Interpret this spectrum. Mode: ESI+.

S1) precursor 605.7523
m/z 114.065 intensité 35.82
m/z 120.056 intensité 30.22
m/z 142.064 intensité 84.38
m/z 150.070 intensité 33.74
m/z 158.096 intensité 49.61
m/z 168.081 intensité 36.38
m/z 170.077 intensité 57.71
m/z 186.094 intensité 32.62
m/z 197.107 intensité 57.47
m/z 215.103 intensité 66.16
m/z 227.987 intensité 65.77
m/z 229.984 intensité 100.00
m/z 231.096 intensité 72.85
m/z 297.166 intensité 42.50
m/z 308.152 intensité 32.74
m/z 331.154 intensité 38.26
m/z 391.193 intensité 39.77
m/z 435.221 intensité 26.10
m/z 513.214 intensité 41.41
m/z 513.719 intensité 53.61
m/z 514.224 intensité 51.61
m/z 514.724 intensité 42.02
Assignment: By mass alone: 158.096 C11H12N+, 114.065 C4H8N3O+. No confident formula. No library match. tR 3.6 min.

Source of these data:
Species: Rivulariaceae (cyanobacteria)
Instrument: maXis
Study design: Extracts and solid-phase extraction (SPE) fractions of cyanobacteria (Rivulariaceae) were analysed by LC-MS/MS for molecular networking. The runs include crude extracts, SPE fractions, methanol blanks and QC samples; no treatment comparison is designed.
Extract: crude extract
Method: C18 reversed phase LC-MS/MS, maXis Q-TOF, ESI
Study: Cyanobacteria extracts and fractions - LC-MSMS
